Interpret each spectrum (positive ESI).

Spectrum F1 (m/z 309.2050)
++++, over 70%: m/z 291.1940 [C18H27O3+ (loss of H2O)]
++, 10 to 30%: m/z 193.1200 [C12H17O2+], 273.1890, 292.1967, 293.2112, 309.2038 [precursor]
+, up to 10%: m/z 85.0662 [C5H9O+], 86.0658, 95.0537, 96.0456, 109.1051, 121.1001, 141.0904, 151.0729, 151.1089, 157.1271, 159.1074, 165.0878, 165.1313, 171.1002, 175.1115 [C12H15O+], 177.0862, 179.1118, 180.1137, 189.1125, 205.1256, 207.1345, 208.1488, 223.1319 [C13H19O3+ (loss of C5H10O)], 245.1829, 263.1927, 265.2135 [C17H29O2+ (loss of CO2)], 273.1307, 275.1873, 277.2195, 307.2703
Interpretation: Tentatively the lipid FA 18:4;O2 (C18H28O4, [M+H]+). This scan alone may not settle the call. Estimated probability 0.56. Retention 5.3 min.

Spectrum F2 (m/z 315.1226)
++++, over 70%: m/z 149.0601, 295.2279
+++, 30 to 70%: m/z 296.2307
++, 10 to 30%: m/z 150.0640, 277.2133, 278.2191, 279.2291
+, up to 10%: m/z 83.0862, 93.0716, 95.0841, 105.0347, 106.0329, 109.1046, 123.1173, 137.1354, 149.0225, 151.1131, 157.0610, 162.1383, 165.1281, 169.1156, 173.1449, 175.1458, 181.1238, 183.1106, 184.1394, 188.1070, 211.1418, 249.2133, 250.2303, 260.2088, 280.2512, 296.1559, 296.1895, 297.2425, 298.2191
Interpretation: Composition C18H19O5+; not identified further. This scan alone may not settle the call. Some main peaks are unassigned, so the spectrum may be mixed. Retention 5.2 min.

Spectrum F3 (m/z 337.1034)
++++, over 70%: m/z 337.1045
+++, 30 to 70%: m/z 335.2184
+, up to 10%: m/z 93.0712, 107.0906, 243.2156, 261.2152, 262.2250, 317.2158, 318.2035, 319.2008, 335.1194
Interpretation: Ion formula probably C18H18NaO5+. Another ion of the same compound would help confirm this. Retention 5.3 min.

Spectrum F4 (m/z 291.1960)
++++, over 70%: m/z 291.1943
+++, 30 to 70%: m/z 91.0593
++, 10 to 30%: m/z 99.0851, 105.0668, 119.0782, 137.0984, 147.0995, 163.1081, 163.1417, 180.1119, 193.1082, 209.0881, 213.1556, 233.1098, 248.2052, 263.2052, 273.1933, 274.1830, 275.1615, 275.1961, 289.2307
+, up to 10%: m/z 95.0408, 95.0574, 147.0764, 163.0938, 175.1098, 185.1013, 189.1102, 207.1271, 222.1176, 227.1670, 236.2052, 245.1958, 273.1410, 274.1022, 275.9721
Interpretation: Ion formula probably C18H27O3+. This scan alone may not settle the call. Some main peaks are unassigned, so the spectrum may be mixed. Retention 5.3 min.

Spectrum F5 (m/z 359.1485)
++++, over 70%: m/z 163.0763 [C10H11O2+]
+++, 30 to 70%: m/z 179.0706 [C10H11O3+]
++, 10 to 30%: m/z 106.0393, 121.0296 [C7H5O2+], 164.0755, 180.0750, 357.2058
+, up to 10%: m/z 95.0842 [C7H11+], 105.0391, 121.1042, 125.0933, 147.0843, 151.1095, 161.0984, 167.1071 [C10H15O2+], 167.1386, 169.1281, 181.0771, 184.1382, 189.1124 [C9H17O4+], 199.1651, 207.1000 [C12H15O3+], 209.1222, 223.1358, 231.1008 [C14H15O3+], 234.1210, 280.2101, 283.1955, 295.2183, 317.2133, 339.2359, 341.2573, 343.2361, 344.2193, 344.2410, 357.3211
Interpretation: C20H23O6+; most likely C20H22O6 as [M+H]+. No structure assigned. Estimated probability 0.78. Retention 5.2 min.

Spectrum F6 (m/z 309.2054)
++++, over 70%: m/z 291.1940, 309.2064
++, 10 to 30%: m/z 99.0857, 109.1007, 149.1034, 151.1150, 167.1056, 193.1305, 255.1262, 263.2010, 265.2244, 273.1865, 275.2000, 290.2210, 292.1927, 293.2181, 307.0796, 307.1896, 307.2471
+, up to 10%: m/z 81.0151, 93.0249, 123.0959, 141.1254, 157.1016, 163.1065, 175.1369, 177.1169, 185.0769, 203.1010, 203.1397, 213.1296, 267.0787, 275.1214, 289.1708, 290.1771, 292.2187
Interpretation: Ion formula probably C18H29O4+. Retention 5.2 min.

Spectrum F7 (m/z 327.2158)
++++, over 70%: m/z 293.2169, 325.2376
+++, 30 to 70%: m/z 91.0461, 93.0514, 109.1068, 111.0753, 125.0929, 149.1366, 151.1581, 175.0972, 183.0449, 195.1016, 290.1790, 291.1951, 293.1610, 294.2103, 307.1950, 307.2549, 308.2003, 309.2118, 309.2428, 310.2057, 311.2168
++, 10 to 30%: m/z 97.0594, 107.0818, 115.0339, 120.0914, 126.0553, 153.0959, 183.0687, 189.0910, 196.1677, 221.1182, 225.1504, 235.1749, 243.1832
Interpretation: Ion formula probably C18H31O5+. Another ion of the same compound would help confirm this. Some main peaks are unassigned, so the spectrum may be mixed. Retention 5.3 min.

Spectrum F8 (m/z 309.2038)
++++, over 70%: m/z 291.1938 [C18H27O3+ (loss of H2O)]
+++, 30 to 70%: m/z 193.1231 [C12H17O2+]
++, 10 to 30%: m/z 175.1125 [C12H15O+], 245.1909 [C17H25O+ (loss of CH2O2 + H2O)], 273.1844 [C18H25O2+ (loss of 2 H2O)], 292.2025, 309.2044 [precursor]
+, up to 10%: m/z 95.0481, 99.0819 [C6H11O+], 123.0826, 147.1173, 151.0769 [C9H11O2+], 151.1118 [C10H15O+], 176.1142, 177.0901 [C11H13O2+], 179.1058 [C11H15O2+], 191.1008, 194.1260, 223.1305, 261.1859, 274.1875, 275.1982, 293.2106, 307.1909
Interpretation: Ion formula probably C18H29O4+. This scan alone may not settle the call. Estimated probability 0.80. Retention 5.3 min.

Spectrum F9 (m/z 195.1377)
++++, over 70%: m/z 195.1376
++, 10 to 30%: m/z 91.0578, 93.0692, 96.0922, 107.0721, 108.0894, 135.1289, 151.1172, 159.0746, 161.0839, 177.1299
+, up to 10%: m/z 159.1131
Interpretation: Ion formula probably C12H19O2+. Retention 5.3 min.

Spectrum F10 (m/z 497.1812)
++++, over 70%: m/z 497.1742 [precursor]
++, 10 to 30%: m/z 277.0673
+, up to 10%: m/z 107.0509 [C7H7O+], 141.0810, 153.0433, 177.1227, 179.1002, 182.1573, 189.1118 [C9H17O4+], 197.0952, 198.1042, 201.1075 [C8H18NaO4+], 201.1280 [C14H17O+], 211.1306, 219.1688, 227.0932 [C11H15O5+], 229.1223, 233.0785, 261.0761, 261.0991 [C11H17O7+], 282.0973, 283.1962, 289.1799, 307.1912, 309.1818, 309.2188, 312.2209, 337.1021 [C18H18NaO5+], 375.1396, 382.1090, 409.1166, 477.2755, 494.2957, 495.2580, 495.2896, 495.3215
Interpretation: Ion formula probably C25H30NaO9+. This scan alone may not settle the call. Estimated probability 0.59. Retention 5.1 min.

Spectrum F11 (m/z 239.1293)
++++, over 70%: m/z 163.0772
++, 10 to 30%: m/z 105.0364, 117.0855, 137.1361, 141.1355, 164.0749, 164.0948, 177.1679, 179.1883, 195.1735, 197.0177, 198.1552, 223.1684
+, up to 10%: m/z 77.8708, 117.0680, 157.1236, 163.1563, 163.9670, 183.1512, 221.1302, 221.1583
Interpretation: Composition C13H19O4+; not identified further. This scan alone may not settle the call. Some main peaks are unassigned, so the spectrum may be mixed. Retention 5.2 min.

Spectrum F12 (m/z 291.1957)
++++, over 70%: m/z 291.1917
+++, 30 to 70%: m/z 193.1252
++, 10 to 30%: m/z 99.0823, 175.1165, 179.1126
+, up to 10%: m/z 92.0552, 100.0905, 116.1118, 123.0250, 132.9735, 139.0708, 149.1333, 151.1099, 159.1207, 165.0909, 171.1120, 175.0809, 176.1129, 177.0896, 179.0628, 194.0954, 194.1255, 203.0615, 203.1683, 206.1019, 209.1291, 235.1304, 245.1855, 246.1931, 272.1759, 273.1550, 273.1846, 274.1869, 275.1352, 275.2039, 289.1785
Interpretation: Ion formula probably C18H27O3+. Retention 5.3 min.

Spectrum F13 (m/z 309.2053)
++++, over 70%: m/z 291.1934 [C18H27O3+ (loss of H2O)]
++, 10 to 30%: m/z 207.1385 [C13H19O2+], 273.1881, 292.1985
+, up to 10%: m/z 85.0640, 95.0484, 109.1004, 125.0953, 137.0997, 163.1075, 165.0883, 173.0977, 173.1194, 179.1060 [C11H15O2+], 189.1130, 189.1288, 190.1230, 191.1041, 208.1377, 245.1920 [C17H25O+ (loss of CH2O2 + H2O)], 255.1824, 263.2024, 291.1018, 293.2091, 309.2046 [precursor]
Interpretation: C18H29O4+; most likely C18H28O4 as [M+H]+. No structure assigned. Estimated probability 0.73. Retention 5.2 min.

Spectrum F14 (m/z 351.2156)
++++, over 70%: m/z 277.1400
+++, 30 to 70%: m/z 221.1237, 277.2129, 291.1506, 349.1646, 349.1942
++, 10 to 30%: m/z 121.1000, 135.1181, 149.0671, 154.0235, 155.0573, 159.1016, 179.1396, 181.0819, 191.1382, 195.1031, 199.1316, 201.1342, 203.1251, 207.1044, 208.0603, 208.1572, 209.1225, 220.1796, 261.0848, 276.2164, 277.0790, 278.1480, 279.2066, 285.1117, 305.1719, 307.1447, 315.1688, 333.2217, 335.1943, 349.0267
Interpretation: Neutral losses: C2H6O to 305.1719. Fragments with one fitting formula: 135.1181 C10H15+. Retention 5.3 min.

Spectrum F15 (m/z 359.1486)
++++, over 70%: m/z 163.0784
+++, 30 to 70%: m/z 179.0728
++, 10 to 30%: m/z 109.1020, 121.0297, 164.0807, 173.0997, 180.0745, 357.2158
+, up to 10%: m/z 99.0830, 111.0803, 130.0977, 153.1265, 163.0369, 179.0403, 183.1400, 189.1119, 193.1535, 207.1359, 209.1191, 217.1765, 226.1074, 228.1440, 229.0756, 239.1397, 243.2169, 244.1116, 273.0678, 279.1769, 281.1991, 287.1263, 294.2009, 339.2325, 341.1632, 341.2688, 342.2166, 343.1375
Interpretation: Composition C20H23O6+; not identified further. This scan alone may not settle the call. Some main peaks are unassigned, so the spectrum may be mixed. Retention 5.3 min.

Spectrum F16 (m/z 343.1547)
++++, over 70%: m/z 163.0761 [C10H11O2+]
++, 10 to 30%: m/z 105.0366, 125.0971 [C8H13O+], 164.0786, 189.1145, 201.1125 [C10H17O4+]
+, up to 10%: m/z 106.0375, 107.0507, 109.1011 [C8H13+], 117.0644, 119.0753, 150.0968, 157.1040, 167.0767, 173.1225, 183.1789, 201.0833, 202.0559, 215.1471, 240.1555, 245.0488, 249.1674, 263.1983, 279.1925, 279.2325, 289.1747, 289.1947, 289.2225, 293.2177, 325.2104, 326.2099, 341.0777, 341.1378, 341.1635, 341.2112, 341.2329
Interpretation: [M+H]+ of C20H22O5; probably Di(propylene glycol) dibenzoate, CC(COCC(C)OC(=O)c1ccccc1)OC(=O)c1ccccc1 or a near isomer. Estimated probability 0.74. Retention 5.2 min.
Chance of each structure for C20H22O5 [M+H]+: 0.43 Di(propylene glycol) dibenzoate, CC(COCC(C)OC(=O)c1ccccc1)OC(=O)c1ccccc1 | 0.05 2-(2-benzoyloxypropoxy)propyl benzoate, CC(COC(=O)c1ccccc1)OCC(C)OC(=O)c1ccccc1 | 0.04 3-(3-benzoyloxypropoxy)propyl benzoate, O=C(OCCCOCCCOC(=O)c1ccccc1)c1ccccc1 | 0.48 other

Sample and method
Source given for the study: environmental samples
MS platform: maXis
This injection: treatment: cadaver decomposition; setting: semi-arid steppe facility; method: reverse phase C18, positive ESI, maXis II; material: soil swab near human cadaver
Data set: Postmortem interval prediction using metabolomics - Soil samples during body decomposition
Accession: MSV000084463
